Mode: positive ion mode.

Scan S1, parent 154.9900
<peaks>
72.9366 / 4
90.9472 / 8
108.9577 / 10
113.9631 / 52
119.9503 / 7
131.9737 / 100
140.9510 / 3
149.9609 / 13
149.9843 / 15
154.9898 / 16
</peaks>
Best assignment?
Reads as inorganic or metal-containing ion. Confidence 0.80. Retention time: 14.7 min.

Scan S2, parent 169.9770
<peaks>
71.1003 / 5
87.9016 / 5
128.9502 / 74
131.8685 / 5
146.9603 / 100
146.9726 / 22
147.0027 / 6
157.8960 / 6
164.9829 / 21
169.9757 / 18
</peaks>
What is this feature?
Reads as inorganic or metal-containing ion. Confidence 0.80. Retention time: 14.7 min.

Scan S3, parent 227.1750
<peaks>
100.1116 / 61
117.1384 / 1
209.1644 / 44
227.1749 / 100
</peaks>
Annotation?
Ion C12H23N2O2+, likely [M+H]+ of C12H22N2O2; structure open. Confidence 0.84. Retention time: 14.7 min.
Chance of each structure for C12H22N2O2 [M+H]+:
- 44% 1,8-diazacyclotetradecane-2,7-dione, O=C1CCCCC(=O)NCCCCCCN1
- 56% other
Peaks:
- 227.1749 precursor
- 209.1644 C12H21N2O+ (loss of H2O)
- 100.1116 C6H14N+

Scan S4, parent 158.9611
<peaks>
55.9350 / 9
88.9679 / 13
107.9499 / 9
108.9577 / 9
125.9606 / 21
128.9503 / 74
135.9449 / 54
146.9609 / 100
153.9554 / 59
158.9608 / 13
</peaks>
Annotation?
Reads as inorganic or metal-containing ion. Confidence 0.80. Retention time: 14.7 min.

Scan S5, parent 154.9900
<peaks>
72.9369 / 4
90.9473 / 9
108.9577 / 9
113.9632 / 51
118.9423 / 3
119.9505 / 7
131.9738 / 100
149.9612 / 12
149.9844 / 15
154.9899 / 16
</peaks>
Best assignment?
Reads as inorganic or metal-containing ion. Confidence 0.80. Retention time: 14.7 min.

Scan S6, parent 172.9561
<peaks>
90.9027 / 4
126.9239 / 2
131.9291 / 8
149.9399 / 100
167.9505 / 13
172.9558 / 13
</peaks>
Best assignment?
Reads as inorganic or metal-containing ion. Confidence 0.80. Retention time: 14.7 min.

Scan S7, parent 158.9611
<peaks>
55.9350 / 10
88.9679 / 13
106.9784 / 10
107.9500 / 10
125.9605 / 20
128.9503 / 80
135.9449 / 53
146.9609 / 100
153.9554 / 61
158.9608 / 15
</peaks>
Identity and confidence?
Reads as inorganic or metal-containing ion. Confidence 0.80. Retention time: 14.7 min.

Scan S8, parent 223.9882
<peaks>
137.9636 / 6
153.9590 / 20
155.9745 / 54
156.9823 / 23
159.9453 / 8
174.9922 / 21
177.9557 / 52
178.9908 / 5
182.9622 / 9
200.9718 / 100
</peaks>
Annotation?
Reads as inorganic or metal-containing ion. Confidence 0.80. Retention time: 14.7 min.

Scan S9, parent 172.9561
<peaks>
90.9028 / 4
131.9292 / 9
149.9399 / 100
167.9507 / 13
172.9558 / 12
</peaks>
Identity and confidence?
Reads as inorganic or metal-containing ion. Confidence 0.80. Retention time: 14.8 min.

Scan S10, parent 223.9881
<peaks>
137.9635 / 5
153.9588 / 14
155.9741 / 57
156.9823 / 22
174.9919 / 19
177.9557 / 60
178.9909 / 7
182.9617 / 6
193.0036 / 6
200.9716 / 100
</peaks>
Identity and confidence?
Reads as inorganic or metal-containing ion. Confidence 0.80. Retention time: 14.8 min.

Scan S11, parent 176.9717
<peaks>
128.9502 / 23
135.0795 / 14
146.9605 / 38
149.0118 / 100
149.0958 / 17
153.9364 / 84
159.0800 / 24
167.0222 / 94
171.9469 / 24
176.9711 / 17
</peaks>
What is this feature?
Reads as metal adduct ion. Confidence 0.77. Retention time: 14.8 min.

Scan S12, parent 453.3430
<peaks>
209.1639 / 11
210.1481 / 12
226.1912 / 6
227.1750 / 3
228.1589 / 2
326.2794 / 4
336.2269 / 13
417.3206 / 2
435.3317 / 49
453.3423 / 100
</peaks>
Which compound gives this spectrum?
[M+H]+ of C24H44N4O4; best candidate, uncertain: O=C1CCCCC(=O)NCCCCCCNC(=O)CCCCC(=O)NCCCCCCN1. Class: Lactams. Confidence 0.62. Retention time: 14.8 min.
Chance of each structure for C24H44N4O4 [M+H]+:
- 62% O=C1CCCCC(=O)NCCCCCCNC(=O)CCCCC(=O)NCCCCCCN1
- 8% O=C1CCCCCNC(=O)CCCCCNC(=O)CCCCCNC(=O)CCCCCN1
- 30% other
Peaks:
- 453.3423 precursor
- 435.3317 C24H43N4O3+ (loss of H2O)
- 417.3206 C24H41N4O2+ (loss of 2 H2O)
- 336.2269 C18H30N3O3+
- 326.2794 C18H36N3O2+
- 228.1589 C12H22NO3+
- 227.1750 C12H23N2O2+
- 226.1912 C12H24N3O+
- 210.1481 C12H20NO2+
- 209.1639 C12H21N2O+

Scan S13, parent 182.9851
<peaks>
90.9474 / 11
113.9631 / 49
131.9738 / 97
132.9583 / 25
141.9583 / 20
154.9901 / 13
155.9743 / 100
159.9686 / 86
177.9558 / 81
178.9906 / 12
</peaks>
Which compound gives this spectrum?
Reads as inorganic or metal-containing ion. Confidence 0.80. Retention time: 14.8 min.

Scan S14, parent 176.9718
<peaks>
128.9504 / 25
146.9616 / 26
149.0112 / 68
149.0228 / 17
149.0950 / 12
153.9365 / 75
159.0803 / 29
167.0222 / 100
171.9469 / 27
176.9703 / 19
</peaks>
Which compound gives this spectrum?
Reads as metal adduct ion. This scan alone may not settle the call. Confidence 0.75. Retention time: 14.8 min.

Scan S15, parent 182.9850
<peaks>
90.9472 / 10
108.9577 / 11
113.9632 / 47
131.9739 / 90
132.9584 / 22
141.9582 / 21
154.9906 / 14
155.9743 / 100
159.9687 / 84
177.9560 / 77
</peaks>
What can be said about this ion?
Reads as inorganic or metal-containing ion. Confidence 0.80. Retention time: 14.9 min.

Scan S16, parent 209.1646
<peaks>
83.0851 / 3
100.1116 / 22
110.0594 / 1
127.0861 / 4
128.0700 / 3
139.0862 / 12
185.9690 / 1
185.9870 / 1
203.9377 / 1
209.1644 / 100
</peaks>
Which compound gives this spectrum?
Ion C12H21N2O+, likely [M+H]+ of C12H20N2O; structure open. Confidence 0.88. Retention time: 14.9 min.
Peaks:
- 209.1644 precursor
- 139.0862 C7H11N2O+ (loss of C5H10)
- 127.0861 C6H11N2O+ (loss of C6H10)
- 110.0594 C6H8NO+ (loss of C6H13N)
- 100.1116 C6H14N+
- 83.0851 C6H11+

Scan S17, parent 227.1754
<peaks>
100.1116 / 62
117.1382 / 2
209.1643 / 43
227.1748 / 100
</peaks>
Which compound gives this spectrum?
Ion C12H23N2O2+, likely [M+H]+ of C12H22N2O2; structure open. Confidence 0.84. Retention time: 14.9 min.
Chance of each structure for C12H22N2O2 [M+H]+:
- 44% 1,8-diazacyclotetradecane-2,7-dione, O=C1CCCCC(=O)NCCCCCCN1
- 56% other
Peaks:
- 227.1748 precursor
- 209.1643 C12H21N2O+ (loss of H2O)
- 100.1116 C6H14N+

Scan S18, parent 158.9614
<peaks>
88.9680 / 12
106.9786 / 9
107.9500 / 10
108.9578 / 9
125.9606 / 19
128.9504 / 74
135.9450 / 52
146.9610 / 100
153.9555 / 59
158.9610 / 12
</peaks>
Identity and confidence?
Reads as inorganic or metal-containing ion. Confidence 0.80. Retention time: 14.9 min.

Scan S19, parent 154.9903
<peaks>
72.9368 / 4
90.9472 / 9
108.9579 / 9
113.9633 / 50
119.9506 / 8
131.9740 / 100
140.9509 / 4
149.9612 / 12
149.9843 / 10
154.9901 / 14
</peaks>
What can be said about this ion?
Reads as inorganic or metal-containing ion. Confidence 0.80. Retention time: 14.9 min.

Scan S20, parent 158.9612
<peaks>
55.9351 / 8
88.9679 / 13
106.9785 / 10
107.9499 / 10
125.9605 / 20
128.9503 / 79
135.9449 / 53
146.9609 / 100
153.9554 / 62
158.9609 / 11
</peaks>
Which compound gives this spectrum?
Reads as inorganic or metal-containing ion. Confidence 0.80. Retention time: 15.0 min.

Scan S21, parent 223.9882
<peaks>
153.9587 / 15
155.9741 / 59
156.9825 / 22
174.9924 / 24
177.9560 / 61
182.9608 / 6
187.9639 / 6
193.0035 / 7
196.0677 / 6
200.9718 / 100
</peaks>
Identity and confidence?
Reads as inorganic or metal-containing ion. Confidence 0.80. Retention time: 15.0 min.

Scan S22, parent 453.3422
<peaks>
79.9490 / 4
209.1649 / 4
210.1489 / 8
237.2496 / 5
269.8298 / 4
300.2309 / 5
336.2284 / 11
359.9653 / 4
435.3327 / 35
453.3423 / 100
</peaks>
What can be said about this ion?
Tentative formulas, best first: C24H45N4O4+ 0.63. The first would be C24H44N4O4 as [M+H]+. Assuming C24H45N4O4+: peaks explained: 435.3327 C24H43N4O3+, 210.1489 C12H20NO2+, 209.1649 C12H21N2O+. Retention time: 15.0 min.

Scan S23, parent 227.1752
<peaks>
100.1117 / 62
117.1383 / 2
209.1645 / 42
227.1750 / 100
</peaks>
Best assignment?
Ion C12H23N2O2+, likely [M+H]+ of C12H22N2O2; structure open. Confidence 0.84. Retention time: 15.1 min.
Chance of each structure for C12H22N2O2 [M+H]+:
- 44% 1,8-diazacyclotetradecane-2,7-dione, O=C1CCCCC(=O)NCCCCCCN1
- 56% other
Peaks:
- 227.1750 precursor
- 209.1645 C12H21N2O+ (loss of H2O)
- 100.1117 C6H14N+

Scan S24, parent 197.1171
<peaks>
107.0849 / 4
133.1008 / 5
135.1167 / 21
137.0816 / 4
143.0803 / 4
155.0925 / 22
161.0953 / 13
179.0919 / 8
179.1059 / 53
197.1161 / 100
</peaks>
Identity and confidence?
[M+H]+ of C11H16O3; best candidate, uncertain: Loliolide, CC1(C)CC(O)CC2(C)OC(=O)C=C12. Confidence 0.59. Retention time: 15.1 min.
Chance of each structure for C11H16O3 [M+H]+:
- 59% Loliolide, CC1(C)CC(O)CC2(C)OC(=O)C=C12
- 41% other
Peaks:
- 197.1161 precursor
- 179.1059 C11H15O2+ (loss of H2O)
- 161.0953 C11H13O+ (loss of 2 H2O)
- 135.1167 C10H15+ (loss of CH2O3)
- 133.1008 C10H13+ (loss of CH2O2 + H2O)
- 107.0849 C8H11+ (loss of C3H6O3)

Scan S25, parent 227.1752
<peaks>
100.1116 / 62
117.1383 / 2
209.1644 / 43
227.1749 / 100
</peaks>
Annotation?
Ion C12H23N2O2+, likely [M+H]+ of C12H22N2O2; structure open. Confidence 0.84. Retention time: 15.1 min.
Chance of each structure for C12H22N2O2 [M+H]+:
- 44% 1,8-diazacyclotetradecane-2,7-dione, O=C1CCCCC(=O)NCCCCCCN1
- 56% other
Peaks:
- 227.1749 precursor
- 209.1644 C12H21N2O+ (loss of H2O)
- 100.1116 C6H14N+

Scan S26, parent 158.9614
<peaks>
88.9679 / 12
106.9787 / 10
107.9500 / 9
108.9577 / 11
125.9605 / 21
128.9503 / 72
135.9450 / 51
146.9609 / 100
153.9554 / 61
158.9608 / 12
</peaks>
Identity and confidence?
Reads as inorganic or metal-containing ion. Confidence 0.80. Retention time: 15.2 min.

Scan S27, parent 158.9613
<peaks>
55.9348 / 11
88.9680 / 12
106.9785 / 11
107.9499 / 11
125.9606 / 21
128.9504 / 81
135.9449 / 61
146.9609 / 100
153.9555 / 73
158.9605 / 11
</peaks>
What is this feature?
Reads as inorganic or metal-containing ion. Confidence 0.80. Retention time: 15.2 min.

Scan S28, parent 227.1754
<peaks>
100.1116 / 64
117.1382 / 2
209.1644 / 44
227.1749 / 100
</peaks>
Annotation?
Ion C12H23N2O2+, likely [M+H]+ of C12H22N2O2; structure open. Confidence 0.84. Retention time: 15.3 min.
Chance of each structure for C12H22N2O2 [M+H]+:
- 44% 1,8-diazacyclotetradecane-2,7-dione, O=C1CCCCC(=O)NCCCCCCN1
- 56% other
Peaks:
- 227.1749 precursor
- 209.1644 C12H21N2O+ (loss of H2O)
- 100.1116 C6H14N+

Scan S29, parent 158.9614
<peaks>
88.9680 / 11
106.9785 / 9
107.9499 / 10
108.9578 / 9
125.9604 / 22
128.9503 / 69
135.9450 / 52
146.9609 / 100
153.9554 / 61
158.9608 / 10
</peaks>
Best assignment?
Reads as inorganic or metal-containing ion. Confidence 0.80. Retention time: 15.4 min.

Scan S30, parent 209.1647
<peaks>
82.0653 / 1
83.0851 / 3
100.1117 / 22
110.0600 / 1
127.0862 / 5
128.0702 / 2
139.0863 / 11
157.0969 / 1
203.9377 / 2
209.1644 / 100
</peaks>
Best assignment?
Ion C12H21N2O+, likely [M+H]+ of C12H20N2O; structure open. Confidence 0.90. Retention time: 15.4 min.
Peaks:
- 209.1644 precursor
- 139.0863 C7H11N2O+ (loss of C5H10)
- 127.0862 C6H11N2O+ (loss of C6H10)
- 110.0600 C6H8NO+ (loss of C6H13N)
- 100.1117 C6H14N+
- 83.0851 C6H11+

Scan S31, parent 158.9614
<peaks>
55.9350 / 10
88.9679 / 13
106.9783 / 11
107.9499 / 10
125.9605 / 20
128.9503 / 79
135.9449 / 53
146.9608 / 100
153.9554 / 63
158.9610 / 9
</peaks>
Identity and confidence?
Reads as inorganic or metal-containing ion. Confidence 0.80. Retention time: 15.4 min.

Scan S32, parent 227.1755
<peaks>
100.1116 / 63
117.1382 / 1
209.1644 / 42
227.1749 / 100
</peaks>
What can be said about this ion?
Ion C12H23N2O2+, likely [M+H]+ of C12H22N2O2; structure open. Confidence 0.84. Retention time: 15.5 min.
Chance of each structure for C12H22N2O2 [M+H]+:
- 44% 1,8-diazacyclotetradecane-2,7-dione, O=C1CCCCC(=O)NCCCCCCN1
- 56% other
Peaks:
- 227.1749 precursor
- 209.1644 C12H21N2O+ (loss of H2O)
- 100.1116 C6H14N+

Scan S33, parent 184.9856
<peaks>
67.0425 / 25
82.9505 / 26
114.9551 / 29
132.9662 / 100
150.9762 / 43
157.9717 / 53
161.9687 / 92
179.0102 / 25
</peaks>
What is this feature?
Reads as inorganic or metal-containing ion. Confidence 0.65. Retention time: 15.5 min.

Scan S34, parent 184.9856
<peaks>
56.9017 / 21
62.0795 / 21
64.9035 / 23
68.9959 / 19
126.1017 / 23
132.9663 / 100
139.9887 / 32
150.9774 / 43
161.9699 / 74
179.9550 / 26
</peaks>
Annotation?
Reads as inorganic or metal-containing ion. Confidence 0.65. Retention time: 15.5 min.

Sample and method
Source given for the study: environmental samples
Mass spectrometer: LTQ Orbitrap Elite
Preparation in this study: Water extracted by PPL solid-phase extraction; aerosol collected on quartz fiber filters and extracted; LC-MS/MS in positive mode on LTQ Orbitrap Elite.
Setting: coastal air
Method: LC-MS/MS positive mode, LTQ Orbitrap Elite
Material: aerosol
Latitude and longitude as deposited: 32.63 N, 117.14 W
Dataset: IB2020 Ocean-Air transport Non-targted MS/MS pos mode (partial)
